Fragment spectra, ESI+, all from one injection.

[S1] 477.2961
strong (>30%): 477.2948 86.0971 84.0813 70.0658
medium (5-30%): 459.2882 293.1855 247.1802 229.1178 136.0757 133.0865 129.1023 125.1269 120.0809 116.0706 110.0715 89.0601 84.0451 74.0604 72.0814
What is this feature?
Ranked ion formulas (unconfirmed): C26H41N2O6+, score 0.60; C27H37N6O2+, score 0.09. If right, neutral C26H40N2O6, [M+H]+. Under C26H41N2O6+: assigned ions: 293.1855 C16H25N2O3+, 247.1802 C15H23N2O+, 229.1178 C10H17N2O4+, 136.0757 C8H10NO+, 129.1023 C6H13N2O+, 120.0809 C8H10N+, 116.0706 C5H10NO2+, 86.0971 C5H12N+, 84.0813 C5H10N+, 84.0451 C4H6NO+, 74.0604 C3H8NO+, 72.0814 C4H10N+, 70.0658 C4H8N+. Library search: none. Retention time: 2.5 min.

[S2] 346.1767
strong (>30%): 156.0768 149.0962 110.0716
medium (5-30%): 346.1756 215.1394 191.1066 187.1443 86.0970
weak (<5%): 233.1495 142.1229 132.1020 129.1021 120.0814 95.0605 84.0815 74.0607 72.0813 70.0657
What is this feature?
Fragments with one fitting formula: 156.0768 C6H10N3O2+, 149.0962 C10H13O+, 110.0716 C5H8N3+, 86.0970 C5H12N+. Commonly read as 110.0716 (histidine immonium), 86.0970 (leucine or isoleucine immonium), though other structures fit. Ranked ion formulas (unconfirmed): C18H24N3O4+, score 0.13. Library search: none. Retention time: 2.6 min.

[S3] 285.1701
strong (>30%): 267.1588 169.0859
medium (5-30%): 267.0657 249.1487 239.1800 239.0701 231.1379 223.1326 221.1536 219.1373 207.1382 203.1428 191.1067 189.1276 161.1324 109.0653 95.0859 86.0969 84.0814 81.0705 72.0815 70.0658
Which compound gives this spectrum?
Ion C15H25O5+, likely [M+H]+ of C15H24O5; structure open. Retention time: 2.6 min.
Structure candidates for C15H24O5 [M+H]+, most likely first: Dihydroartemisinin, CC1CCC2C(C)C(O)OC3OC4(C)CCC1C32OO4, p=0.28 | CC1CCC2C(C)C(O)OC3OCC4(C)CC1C32OO4, p=0.11 | CC1CCC2C(C)(O)COC3OC4(C)CCC1C32OO4, p=0.04 | CC1COC2OC3(C)CCC4C(C)C(O)CC1C24OO3, p=0.03 | CC1CCC2C(CO)COC3OC4(C)CCC1C32OO4, p=0.03 | other, p=0.51
Peak assignments: 267.1588 = C15H23O4+ (H2O lost) | 249.1487 = C15H21O3+ (2 H2O lost) | 231.1379 = C15H19O2+ (3 H2O lost) | 223.1326 = C13H19O3+ (C2H6O2 lost) | 221.1536 = C14H21O2+ (CH2O2 + H2O lost) | 219.1373 = C14H19O2+ (CH6O3 lost) | 207.1382 = C13H19O2+ (C2H6O3 lost) | 203.1428 = C14H19O+ (CH6O4 lost) | 191.1067 = C12H15O2+ (C3H10O3 lost) | 189.1276 = C13H17O+ (C2H8O4 lost) | 169.0859 = C9H13O3+ (C6H12O2 lost) | 161.1324 = C12H17+ (C3H8O5 lost) | 109.0653 = C7H9O+ (C8H16O4 lost) | 95.0859 = C7H11+ (C8H14O5 lost) | 81.0705 = C6H9+

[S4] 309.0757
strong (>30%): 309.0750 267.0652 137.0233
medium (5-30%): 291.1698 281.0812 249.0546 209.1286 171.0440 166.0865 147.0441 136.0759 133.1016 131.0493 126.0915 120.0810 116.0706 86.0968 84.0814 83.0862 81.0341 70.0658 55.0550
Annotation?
Mass differences fit C2H2O to 267.0652. Fragments with one fitting formula: 136.0759 C8H10NO+, 126.0915 C7H12NO+, 120.0810 C8H10N+, 116.0706 C5H10NO2+, 86.0968 C5H12N+, 84.0814 C5H10N+, 83.0862 C6H11+, 81.0341 C5H5O+, 70.0658 C4H8N+. Commonly read as 136.0759 (tyrosine immonium), though other structures fit. Formula: undetermined. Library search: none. Retention time: 2.6 min.

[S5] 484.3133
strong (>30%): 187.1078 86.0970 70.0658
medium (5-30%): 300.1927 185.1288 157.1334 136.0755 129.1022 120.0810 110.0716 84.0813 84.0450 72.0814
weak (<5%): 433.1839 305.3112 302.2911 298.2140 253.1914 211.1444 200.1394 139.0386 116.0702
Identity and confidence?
Ion C23H42N5O6+, likely [M+H]+ of C23H41N5O6; structure open. This scan alone may not settle the call. Retention time: 2.6 min.
Peak assignments: 300.1927 = C14H26N3O4+ (C9H16N2O2 lost) | 211.1444 = C11H19N2O2+ | 187.1078 = C8H15N2O3+ | 185.1288 = C9H17N2O2+ | 157.1334 = C8H17N2O+ | 139.0386 = C7H7O3+ | 136.0755 = C8H10NO+ | 129.1022 = C6H13N2O+ | 120.0810 = C8H10N+ | 110.0716 = C5H8N3+ | 86.0970 = C5H12N+ | 84.0813 = C5H10N+ | 84.0450 = C4H6NO+ | 72.0814 = C4H10N+ | 70.0658 = C4H8N+

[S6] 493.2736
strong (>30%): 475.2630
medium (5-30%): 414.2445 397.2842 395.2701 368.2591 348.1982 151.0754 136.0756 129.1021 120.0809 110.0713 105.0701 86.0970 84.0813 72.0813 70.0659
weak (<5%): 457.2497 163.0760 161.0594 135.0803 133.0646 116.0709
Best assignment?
Mass differences fit H2O to 475.2630. Fragments with one fitting formula: 136.0756 C8H10NO+, 120.0809 C8H10N+, 110.0713 C5H8N3+, 105.0701 C8H9+, 86.0970 C5H12N+, 84.0813 C5H10N+, 72.0813 C4H10N+, 70.0659 C4H8N+. Commonly read as 86.0970 (leucine or isoleucine immonium), 70.0659 (proline immonium), though other structures fit. Ranked ion formulas (unconfirmed): C26H41N2O5S+, score 0.23. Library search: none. Retention time: 2.8 min.

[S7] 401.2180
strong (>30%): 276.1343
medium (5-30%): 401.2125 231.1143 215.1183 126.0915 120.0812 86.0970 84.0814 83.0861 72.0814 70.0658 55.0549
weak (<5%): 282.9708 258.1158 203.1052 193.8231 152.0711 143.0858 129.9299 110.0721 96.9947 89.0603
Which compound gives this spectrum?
Best ion formula, uncertain: C21H29N4O4+. This ion alone may not settle the call. Retention time: 2.9 min.
Peak assignments: 276.1343 = C14H18N3O3+ (C7H11NO lost) | 215.1183 = C13H15N2O+ (C8H14N2O3 lost) | 126.0915 = C7H12NO+ | 120.0812 = C8H10N+ | 110.0721 = C5H8N3+ | 86.0970 = C5H12N+ | 84.0814 = C5H10N+ | 83.0861 = C6H11+ | 72.0814 = C4H10N+ | 70.0658 = C4H8N+ | 55.0549 = C4H7+

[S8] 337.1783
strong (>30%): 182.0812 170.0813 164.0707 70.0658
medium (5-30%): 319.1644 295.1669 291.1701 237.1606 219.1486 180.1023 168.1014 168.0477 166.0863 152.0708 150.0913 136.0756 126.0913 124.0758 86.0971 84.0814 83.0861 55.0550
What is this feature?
Ranked ion formulas (unconfirmed): C14H29N2O5S+, score 0.83. If right, neutral C14H28N2O5S, [M+H]+. Under C14H29N2O5S+: peaks explained: 237.1606 C13H21N2O2+, 219.1486 C13H19N2O+, 182.0812 C9H12NO3+, 180.1023 C10H14NO2+, 170.0813 C8H12NO3+, 168.1014 C9H14NO2+, 168.0477 C8H10NOS+, 166.0863 C9H12NO2+, 164.0707 C9H10NO2+, 152.0708 C8H10NO2+, 150.0913 C9H12NO+, 136.0756 C8H10NO+, 126.0913 C7H12NO+, 124.0758 C7H10NO+, 86.0971 C5H12N+, 84.0814 C5H10N+, 83.0861 C6H11+, 70.0658 C4H8N+, 55.0550 C4H7+. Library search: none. Retention time: 2.9 min.

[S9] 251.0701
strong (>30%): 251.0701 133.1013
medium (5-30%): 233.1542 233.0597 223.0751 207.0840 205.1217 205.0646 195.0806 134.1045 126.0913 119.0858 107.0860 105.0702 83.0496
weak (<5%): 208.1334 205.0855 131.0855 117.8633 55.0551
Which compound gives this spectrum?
Composition C16H11O3+; not identified further. This scan alone may not settle the call. Retention time: 3.0 min.

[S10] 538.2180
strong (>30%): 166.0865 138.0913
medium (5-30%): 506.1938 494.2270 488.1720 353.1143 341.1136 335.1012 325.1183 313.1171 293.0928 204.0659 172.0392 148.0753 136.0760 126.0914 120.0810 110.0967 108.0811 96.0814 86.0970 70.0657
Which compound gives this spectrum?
Mass differences fit CH4O to 506.1938. Fragments with one fitting formula: 138.0913 C8H12NO+, 136.0760 C8H10NO+, 126.0914 C7H12NO+, 120.0810 C8H10N+, 110.0967 C7H12N+, 108.0811 C7H10N+, 96.0814 C6H10N+, 86.0970 C5H12N+, 70.0657 C4H8N+. Commonly read as 120.0810 (phenylalanine immonium), 86.0970 (leucine or isoleucine immonium), 70.0657 (proline immonium), though other structures fit. Ranked ion formulas (unconfirmed): C28H32N3O8+, score 0.25. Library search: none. Retention time: 3.1 min.

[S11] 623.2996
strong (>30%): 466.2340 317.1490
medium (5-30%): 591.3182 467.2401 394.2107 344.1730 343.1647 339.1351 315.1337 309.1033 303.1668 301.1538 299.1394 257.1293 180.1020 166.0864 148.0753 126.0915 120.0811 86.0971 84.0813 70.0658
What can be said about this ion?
Fragments with one fitting formula: 126.0915 C7H12NO+, 120.0811 C8H10N+, 86.0971 C5H12N+, 84.0813 C5H10N+, 70.0658 C4H8N+. Commonly read as 86.0971 (leucine or isoleucine immonium), 70.0658 (proline immonium), though other structures fit. Formula: undetermined. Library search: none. Retention time: 3.3 min.

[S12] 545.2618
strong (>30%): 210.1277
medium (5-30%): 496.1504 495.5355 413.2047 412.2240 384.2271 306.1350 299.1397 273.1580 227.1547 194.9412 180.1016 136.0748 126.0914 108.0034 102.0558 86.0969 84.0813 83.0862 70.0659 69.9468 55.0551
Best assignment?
Fragments with one fitting formula: 126.0914 C7H12NO+, 86.0969 C5H12N+, 84.0813 C5H10N+, 83.0862 C6H11+, 70.0659 C4H8N+. Commonly read as 86.0969 (leucine or isoleucine immonium), 84.0813 (lysine or pipecolate immonium), 70.0659 (proline immonium), though other structures fit. Formula: undetermined. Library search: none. Retention time: 3.5 min.

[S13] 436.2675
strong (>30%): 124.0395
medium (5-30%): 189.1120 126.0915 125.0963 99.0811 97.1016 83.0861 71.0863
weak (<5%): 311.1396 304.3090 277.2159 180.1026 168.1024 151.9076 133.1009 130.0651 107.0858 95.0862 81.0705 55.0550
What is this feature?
Fragments with one fitting formula: 126.0915 C7H12NO+, 125.0963 C8H13O+, 124.0395 C6H6NO2+, 99.0811 C6H11O+, 97.1016 C7H13+, 83.0861 C6H11+, 71.0863 C5H11+. Ranked ion formulas (unconfirmed): C24H38NO6+, score 0.23. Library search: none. Retention time: 3.5 min.

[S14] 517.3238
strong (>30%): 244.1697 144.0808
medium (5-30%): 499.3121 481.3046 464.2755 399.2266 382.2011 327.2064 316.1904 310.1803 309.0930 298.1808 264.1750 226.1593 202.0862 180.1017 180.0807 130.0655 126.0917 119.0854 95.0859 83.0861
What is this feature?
Mass differences fit 2 H2O to 481.3046. Fragments with one fitting formula: 144.0808 C10H10N+, 130.0655 C9H8N+, 126.0917 C7H12NO+, 119.0854 C9H11+, 95.0859 C7H11+, 83.0861 C6H11+. Formula: undetermined. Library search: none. Retention time: 3.7 min.

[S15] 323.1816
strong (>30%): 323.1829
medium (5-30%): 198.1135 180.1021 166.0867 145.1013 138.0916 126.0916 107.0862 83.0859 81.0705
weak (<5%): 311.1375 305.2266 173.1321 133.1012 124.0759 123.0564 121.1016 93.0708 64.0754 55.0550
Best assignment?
Fragments with one fitting formula: 173.1321 C13H17+, 145.1013 C11H13+, 133.1012 C10H13+, 126.0916 C7H12NO+, 121.1016 C9H13+, 107.0862 C8H11+, 83.0859 C6H11+, 81.0705 C6H9+. Ranked ion formulas (unconfirmed): C13H27N2O7+, score 0.16; C14H31N2O2S2+, score 0.10. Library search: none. Retention time: 3.7 min.

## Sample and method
Source: Homo sapiens
MS platform: Q Exactive
Sample: time: visit T1; clinical group: rheumatoid arthritis; extract: methanol-water (1:1); treatment: anti-inflammatory diet; material: feces; method: C18 reverse phase, ESI positive, Q Exactive
Project: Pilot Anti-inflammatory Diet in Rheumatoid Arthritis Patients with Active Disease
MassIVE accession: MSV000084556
